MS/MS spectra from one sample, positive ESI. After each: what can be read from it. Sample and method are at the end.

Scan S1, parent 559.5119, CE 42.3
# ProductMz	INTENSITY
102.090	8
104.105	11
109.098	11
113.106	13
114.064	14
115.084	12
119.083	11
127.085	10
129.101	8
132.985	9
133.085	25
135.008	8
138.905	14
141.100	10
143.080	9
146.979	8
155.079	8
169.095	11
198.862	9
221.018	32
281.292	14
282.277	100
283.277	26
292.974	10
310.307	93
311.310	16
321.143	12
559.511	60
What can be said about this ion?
Ion C34H68N2NaO2+, likely [M+Na]+ of C34H68N2O2; structure open. This ion alone may not settle the call. (p = 0.85). It comes off at 248 s.
Assigned peaks: 102.090 C5H12NO+ | 113.106 C6H13N2+ | 127.085 C6H11N2O+ | 129.101 C6H13N2O+ | 143.080 C6H11N2O2+ | 281.292 C18H37N2+ | 282.277 C18H36NO+ | 310.307 C20H40NO+ | 559.511 C34H68N2NaO2+ (precursor)

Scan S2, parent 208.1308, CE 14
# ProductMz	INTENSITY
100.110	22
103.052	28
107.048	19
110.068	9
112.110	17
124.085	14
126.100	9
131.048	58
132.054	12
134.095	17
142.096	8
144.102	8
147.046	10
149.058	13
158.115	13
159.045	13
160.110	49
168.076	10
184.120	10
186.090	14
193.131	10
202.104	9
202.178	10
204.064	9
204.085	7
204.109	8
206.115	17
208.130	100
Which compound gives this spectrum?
Best ion formula, uncertain: C12H18NO2+. This scan alone may not settle the call. It comes off at 231 s.

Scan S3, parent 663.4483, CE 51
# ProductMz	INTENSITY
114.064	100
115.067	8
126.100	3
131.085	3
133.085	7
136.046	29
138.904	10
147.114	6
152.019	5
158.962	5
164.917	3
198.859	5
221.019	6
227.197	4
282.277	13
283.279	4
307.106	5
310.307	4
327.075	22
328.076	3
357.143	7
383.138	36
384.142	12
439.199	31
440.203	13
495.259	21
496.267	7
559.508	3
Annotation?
Composition C42H64O4P+; not identified further. Much of the strong signal is not assigned to this ion. It comes off at 203 s.

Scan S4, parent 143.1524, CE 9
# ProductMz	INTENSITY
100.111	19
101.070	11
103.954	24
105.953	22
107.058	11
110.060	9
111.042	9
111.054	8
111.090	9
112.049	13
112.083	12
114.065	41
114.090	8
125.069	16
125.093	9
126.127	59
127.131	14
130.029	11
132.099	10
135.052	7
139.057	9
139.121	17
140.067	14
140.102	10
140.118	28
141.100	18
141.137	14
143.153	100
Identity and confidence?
Neutral losses: NH3 to 126.127. Fragments with one fitting formula: 141.137 C8H17N2+, 126.127 C8H16N+, 100.111 C6H14N+. Formula: undetermined. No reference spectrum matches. It comes off at 242 s.

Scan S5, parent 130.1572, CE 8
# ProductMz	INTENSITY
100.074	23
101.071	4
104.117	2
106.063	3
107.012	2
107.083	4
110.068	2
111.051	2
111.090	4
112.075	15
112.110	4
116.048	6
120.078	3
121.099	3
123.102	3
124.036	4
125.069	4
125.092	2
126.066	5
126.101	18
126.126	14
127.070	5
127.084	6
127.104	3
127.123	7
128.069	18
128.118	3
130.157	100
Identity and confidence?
Formula: undetermined. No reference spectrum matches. It comes off at 232 s.

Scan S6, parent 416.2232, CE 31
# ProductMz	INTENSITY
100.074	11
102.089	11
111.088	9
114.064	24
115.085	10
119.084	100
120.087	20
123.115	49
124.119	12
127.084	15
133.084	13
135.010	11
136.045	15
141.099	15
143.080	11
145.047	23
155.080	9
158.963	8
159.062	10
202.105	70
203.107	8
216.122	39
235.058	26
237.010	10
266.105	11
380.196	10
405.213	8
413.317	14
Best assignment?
Fragments with one fitting formula: 143.080 C6H11N2O2+, 119.084 C9H11+. Formula: undetermined. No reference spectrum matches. It comes off at 214 s.

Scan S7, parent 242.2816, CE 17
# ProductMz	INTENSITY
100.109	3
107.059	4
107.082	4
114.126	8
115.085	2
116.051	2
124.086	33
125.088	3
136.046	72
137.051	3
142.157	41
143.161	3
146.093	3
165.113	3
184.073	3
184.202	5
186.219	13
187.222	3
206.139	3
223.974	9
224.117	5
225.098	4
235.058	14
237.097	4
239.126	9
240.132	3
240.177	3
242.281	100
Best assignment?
Best ion formula, uncertain: C16H36N+. It comes off at 198 s.

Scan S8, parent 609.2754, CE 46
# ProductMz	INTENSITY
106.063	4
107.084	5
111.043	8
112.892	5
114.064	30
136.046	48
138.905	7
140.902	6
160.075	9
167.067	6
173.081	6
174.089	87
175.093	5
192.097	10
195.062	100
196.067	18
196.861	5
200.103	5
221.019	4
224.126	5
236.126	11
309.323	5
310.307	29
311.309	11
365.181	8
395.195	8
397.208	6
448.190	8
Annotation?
Composition C33H41N2O9+; not identified further. It comes off at 190 s.

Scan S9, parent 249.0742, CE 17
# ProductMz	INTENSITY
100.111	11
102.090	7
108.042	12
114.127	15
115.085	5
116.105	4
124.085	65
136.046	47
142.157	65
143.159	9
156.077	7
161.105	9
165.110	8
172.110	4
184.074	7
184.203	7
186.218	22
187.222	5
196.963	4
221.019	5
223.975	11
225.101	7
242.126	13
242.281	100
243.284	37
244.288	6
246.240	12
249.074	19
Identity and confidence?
Fragments with one fitting formula: 124.085 C6H10N3+, 100.111 C6H14N+. Formula: undetermined. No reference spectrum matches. It comes off at 207 s.

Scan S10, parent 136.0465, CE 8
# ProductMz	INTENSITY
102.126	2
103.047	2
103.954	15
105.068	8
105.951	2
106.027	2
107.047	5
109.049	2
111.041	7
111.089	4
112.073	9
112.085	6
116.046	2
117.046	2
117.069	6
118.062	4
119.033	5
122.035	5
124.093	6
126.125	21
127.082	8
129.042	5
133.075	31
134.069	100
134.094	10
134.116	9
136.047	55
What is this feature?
Formula: undetermined. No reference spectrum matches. It comes off at 213 s.

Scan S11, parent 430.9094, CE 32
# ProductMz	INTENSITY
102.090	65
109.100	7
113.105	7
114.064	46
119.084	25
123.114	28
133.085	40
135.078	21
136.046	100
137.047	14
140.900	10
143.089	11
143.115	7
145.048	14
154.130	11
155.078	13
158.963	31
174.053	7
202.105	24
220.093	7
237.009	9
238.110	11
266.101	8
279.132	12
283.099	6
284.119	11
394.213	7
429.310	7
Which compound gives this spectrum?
Fragments with one fitting formula: 119.084 C9H11+, 114.064 C4H8N3O+, 109.100 C8H13+. Formula: undetermined. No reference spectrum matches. It comes off at 193 s.

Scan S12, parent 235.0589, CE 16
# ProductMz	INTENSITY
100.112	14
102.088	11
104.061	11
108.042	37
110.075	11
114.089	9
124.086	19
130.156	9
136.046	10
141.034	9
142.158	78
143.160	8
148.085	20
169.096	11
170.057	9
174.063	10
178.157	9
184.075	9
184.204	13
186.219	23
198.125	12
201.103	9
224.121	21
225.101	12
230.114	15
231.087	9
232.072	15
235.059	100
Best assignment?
Formula: undetermined. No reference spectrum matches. It comes off at 219 s.

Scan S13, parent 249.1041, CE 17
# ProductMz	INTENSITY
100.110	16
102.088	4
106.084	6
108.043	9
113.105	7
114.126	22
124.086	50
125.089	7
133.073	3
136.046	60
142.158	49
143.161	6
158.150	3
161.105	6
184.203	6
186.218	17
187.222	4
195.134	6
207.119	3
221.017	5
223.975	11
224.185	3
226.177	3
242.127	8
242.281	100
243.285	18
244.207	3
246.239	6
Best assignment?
Best ion formula, uncertain: C8H14N6NaO2+. Much of the strong signal is not assigned to this ion. It comes off at 202 s.

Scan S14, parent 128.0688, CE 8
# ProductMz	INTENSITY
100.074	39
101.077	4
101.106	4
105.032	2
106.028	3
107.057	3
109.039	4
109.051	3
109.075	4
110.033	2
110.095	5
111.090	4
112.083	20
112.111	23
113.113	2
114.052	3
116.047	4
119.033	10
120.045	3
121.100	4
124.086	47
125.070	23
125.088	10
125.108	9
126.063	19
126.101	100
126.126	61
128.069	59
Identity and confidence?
Best ion formula, uncertain: C6H10NO2+. Possibly formed in the source. Much of the strong signal is not assigned to this ion. It comes off at 242 s.

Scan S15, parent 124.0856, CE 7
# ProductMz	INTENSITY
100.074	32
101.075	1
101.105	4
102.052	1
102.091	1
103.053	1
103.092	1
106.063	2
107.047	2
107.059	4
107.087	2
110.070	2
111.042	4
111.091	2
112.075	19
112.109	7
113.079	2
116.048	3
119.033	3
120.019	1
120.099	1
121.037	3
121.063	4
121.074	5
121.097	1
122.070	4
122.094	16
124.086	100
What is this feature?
Best ion formula, uncertain: C6H10N3+. The call may need more than this one scan. It comes off at 235 s.

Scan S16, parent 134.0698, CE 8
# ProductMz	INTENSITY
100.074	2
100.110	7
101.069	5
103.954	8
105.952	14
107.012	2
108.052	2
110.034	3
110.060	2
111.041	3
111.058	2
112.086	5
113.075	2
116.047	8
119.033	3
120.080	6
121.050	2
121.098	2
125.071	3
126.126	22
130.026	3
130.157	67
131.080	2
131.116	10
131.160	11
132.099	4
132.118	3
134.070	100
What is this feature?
Formula: undetermined. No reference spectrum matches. It comes off at 236 s.

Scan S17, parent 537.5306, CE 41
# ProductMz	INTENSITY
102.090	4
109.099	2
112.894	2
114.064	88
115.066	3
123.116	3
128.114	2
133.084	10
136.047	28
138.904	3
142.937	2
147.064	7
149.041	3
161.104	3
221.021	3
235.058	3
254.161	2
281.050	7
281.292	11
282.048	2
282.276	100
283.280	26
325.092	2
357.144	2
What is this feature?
Best ion formula, uncertain: C34H69N2O2+. Much of the strong signal is not assigned to this ion. It comes off at 196 s.

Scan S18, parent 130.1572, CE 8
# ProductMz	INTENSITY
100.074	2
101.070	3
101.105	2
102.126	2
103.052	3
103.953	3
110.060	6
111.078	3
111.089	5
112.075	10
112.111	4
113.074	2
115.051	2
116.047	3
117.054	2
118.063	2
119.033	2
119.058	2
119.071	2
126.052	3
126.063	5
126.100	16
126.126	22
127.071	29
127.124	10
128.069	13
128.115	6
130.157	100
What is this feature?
Formula: undetermined. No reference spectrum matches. It comes off at 211 s.

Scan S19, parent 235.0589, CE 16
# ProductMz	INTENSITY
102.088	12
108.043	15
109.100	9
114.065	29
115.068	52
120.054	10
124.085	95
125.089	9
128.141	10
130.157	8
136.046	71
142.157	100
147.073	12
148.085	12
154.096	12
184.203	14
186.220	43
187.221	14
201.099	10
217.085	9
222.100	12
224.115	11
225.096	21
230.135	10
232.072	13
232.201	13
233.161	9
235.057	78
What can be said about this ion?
Best ion formula, uncertain: C12H11O5+. Possibly formed in the source. Much of the strong signal is not assigned to this ion. It comes off at 198 s.

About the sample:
Organism: Homo sapiens
Acquired on: Agilent 6550 QTOF
Method: HILIC positive mode
Material: follicular fluid
Sample: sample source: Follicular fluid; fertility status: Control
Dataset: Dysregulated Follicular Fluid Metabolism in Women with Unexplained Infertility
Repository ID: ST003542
